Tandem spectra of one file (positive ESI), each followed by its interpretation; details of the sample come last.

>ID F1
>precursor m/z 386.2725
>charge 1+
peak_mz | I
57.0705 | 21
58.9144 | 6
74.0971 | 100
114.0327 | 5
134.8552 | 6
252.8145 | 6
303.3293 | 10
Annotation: Tentative formulas, best first: C21H40NO3S+ 0.60. The first would be C21H39NO3S as [M+H]+. Under C21H40NO3S+: peaks explained: 74.0971 C4H12N+, 57.0705 C4H9+. Observed at 737 s.

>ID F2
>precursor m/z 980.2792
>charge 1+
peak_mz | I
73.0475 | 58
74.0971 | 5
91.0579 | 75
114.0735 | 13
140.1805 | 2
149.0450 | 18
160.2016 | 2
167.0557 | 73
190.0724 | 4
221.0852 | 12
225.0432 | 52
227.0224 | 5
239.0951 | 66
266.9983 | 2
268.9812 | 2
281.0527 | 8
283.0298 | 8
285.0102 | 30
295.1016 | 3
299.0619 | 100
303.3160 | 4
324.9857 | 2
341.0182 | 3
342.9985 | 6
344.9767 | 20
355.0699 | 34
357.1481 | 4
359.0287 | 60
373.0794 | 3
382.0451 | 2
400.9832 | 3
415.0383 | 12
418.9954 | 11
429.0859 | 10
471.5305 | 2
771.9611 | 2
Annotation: Likely siloxane background ion. Estimated probability 0.95. Observed at 716 s.

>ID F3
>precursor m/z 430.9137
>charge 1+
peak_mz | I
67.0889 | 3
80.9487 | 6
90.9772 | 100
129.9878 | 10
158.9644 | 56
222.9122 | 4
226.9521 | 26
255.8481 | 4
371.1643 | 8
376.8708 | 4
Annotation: Probably not a sample metabolite as such: salt cluster ion, C6H6O12Na7+. Estimated probability 0.84. Observed at 730 s.

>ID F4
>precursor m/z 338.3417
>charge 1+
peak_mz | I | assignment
55.0550 | 31 | C4H7+
57.0706 | 68 | C4H9+
67.0549 | 22 | C5H7+
69.0705 | 94 | C5H9+
71.0862 | 51 | C5H11+
72.0815 | 7 | C4H10N+
79.0549 | 7 | C6H7+
81.0705 | 46 | C6H9+
83.0861 | 100 | C6H11+
85.1018 | 25 | C6H13+
86.0606 | 15 | C4H8NO+
93.0704 | 19 | C7H9+
95.0860 | 48 | C7H11+
97.0653 | 23 | C6H9O+
97.1016 | 80 | C7H13+
100.0762 | 28 | C5H10NO+
107.0860 | 22 | C8H11+
109.1016 | 27 | C8H13+
111.0808 | 22 | C7H11O+
111.1172 | 34 | C8H15+
114.0917 | 29 | C6H12NO+
121.1015 | 29 | C9H13+
123.1171 | 15 | C9H15+
125.0965 | 16 | C8H13O+
125.1327 | 10 | C9H17+
128.1072 | 15 | C7H14NO+
135.1170 | 34 | C10H15+
139.1120 | 11 | C9H15O+
142.1229 | 8 | C8H16NO+
149.1327 | 22 | C11H17+
153.1275 | 6 | C10H17O+
163.1483 | 12 | C12H19+
177.1640 | 9 | C13H21+
303.3050 | 22 | C22H39+ (loss of H2O + NH3)
321.3155 | 20 | C22H41O+ (loss of NH3)
338.3417 | 32 | precursor
Annotation: Ion C22H44NO+, likely [M+H]+ of C22H43NO; structure open. Likely class: Fatty Acyls. Estimated probability 0.94. Observed at 704 s.

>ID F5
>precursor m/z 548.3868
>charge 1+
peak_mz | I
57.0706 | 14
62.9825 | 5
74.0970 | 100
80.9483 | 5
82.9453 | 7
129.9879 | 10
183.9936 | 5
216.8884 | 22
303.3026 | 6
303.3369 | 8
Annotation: Fragments with one fitting formula: 74.0970 C4H12N+, 57.0706 C4H9+. Observed at 708 s.

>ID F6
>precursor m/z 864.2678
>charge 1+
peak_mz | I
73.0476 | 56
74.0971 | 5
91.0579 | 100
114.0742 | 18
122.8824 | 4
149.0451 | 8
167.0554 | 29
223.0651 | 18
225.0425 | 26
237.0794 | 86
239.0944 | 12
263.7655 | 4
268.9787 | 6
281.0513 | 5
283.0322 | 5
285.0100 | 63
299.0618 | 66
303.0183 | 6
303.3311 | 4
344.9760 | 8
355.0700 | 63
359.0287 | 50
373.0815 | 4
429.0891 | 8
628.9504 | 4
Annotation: Likely siloxane background ion. Estimated probability 0.95. Observed at 720 s.

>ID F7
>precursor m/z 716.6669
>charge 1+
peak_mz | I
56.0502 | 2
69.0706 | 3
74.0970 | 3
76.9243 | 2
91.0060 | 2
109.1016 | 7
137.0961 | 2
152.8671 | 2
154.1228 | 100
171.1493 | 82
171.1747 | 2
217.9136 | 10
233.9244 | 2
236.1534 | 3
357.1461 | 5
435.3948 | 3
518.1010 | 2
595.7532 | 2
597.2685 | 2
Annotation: Tentative formulas, best first: C45H86N3O3+ 0.41. Fragments with one fitting formula: 171.1493 C9H19N2O+, 154.1228 C9H16NO+, 109.1016 C8H13+. Observed at 723 s.

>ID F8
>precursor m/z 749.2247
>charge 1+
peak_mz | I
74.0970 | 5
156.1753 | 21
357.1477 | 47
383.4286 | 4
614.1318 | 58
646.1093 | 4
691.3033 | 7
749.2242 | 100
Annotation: Fragments with one fitting formula: 156.1753 C10H22N+, 74.0970 C4H12N+. Observed at 732 s.

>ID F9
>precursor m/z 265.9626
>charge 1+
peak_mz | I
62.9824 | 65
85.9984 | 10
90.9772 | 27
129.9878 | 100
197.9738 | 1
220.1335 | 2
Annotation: Likely inorganic or metal-containing ion. Estimated probability 0.80. Observed at 740 s.

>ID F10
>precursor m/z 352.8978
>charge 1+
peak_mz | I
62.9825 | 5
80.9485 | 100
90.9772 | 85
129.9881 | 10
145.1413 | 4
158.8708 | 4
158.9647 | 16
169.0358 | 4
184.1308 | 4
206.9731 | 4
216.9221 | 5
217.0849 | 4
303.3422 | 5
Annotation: Likely inorganic or metal-containing ion. Estimated probability 0.80. Observed at 737 s.

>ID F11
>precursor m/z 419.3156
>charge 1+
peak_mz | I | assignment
57.0706 | 49 | C4H9+
71.0862 | 93 | C5H11+
80.9482 | 2 | 
85.1018 | 45 | C6H13+
149.0235 | 100 | C8H5O3+
150.9831 | 1 | 
242.9011 | 1 | 
359.1444 | 1 | 
Annotation: Ion C26H43O4+, likely [M+H]+ of C26H42O4; structure open. Likely class: Benzene and substituted derivatives. Estimated probability 0.98. Observed at 704 s.
Candidates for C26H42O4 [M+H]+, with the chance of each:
Diisononyl phthalate, CC(C)CCCCCCOC(=O)c1ccccc1C(=O)OCCCCCCC(C)C (0.30)
Bis(3,5,5-trimethylhexyl) phthalate, CC(CCOC(=O)c1ccccc1C(=O)OCCC(C)CC(C)(C)C)CC(C)(C)C (0.05)
bis(2,4-dimethylheptyl) benzene-1,2-dicarboxylate, CCCC(C)CC(C)COC(=O)c1ccccc1C(=O)OCC(C)CC(C)CCC (0.03)
not listed (0.62)

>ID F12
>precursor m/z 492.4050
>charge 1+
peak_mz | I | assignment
57.0706 | 12 | C4H9+
74.0971 | 100 | 
114.1312 | 2 | 
178.1185 | 3 | 
210.1851 | 7 | C13H24NO+
357.1471 | 13 | 
458.1682 | 3 | 
Annotation: Ion formula probably C30H54NO4+. This scan alone may not settle the call. Estimated probability 0.72. Observed at 702 s.

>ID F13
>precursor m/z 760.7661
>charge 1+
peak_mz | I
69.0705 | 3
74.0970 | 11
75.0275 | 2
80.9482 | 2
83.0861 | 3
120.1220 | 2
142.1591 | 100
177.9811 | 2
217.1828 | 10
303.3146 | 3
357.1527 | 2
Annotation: Fragments with one fitting formula: 142.1591 C9H20N+, 74.0970 C4H12N+. Observed at 708 s.

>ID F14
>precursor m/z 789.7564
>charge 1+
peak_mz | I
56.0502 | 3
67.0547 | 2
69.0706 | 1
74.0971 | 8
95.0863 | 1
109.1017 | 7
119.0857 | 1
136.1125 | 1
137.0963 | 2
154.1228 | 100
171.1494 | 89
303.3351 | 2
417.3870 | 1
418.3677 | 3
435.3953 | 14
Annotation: Fragments with one fitting formula: 171.1494 C9H19N2O+, 154.1228 C9H16NO+, 109.1017 C8H13+, 74.0971 C4H12N+. Observed at 722 s.

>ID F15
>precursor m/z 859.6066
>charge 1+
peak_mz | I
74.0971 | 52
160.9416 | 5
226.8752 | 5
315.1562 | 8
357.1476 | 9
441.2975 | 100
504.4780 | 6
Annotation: Ion formula probably C52H84NaO8+. Another ion of the same compound would help confirm this. Observed at 702 s.

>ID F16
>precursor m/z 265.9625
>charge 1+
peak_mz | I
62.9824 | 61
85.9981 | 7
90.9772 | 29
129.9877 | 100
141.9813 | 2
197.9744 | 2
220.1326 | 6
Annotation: Likely inorganic or metal-containing ion. Estimated probability 0.80. Observed at 707 s.

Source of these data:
Source given for the study: environmental samples
Acquired on: Q Exactive HF
Preparation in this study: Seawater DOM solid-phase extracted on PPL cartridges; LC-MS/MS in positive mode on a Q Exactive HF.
Sample: setting: incubation experiment E3; method: LC-MS/MS positive mode, Q Exactive HF; material: seawater dissolved organic matter; extract: PPL solid-phase extraction
Title: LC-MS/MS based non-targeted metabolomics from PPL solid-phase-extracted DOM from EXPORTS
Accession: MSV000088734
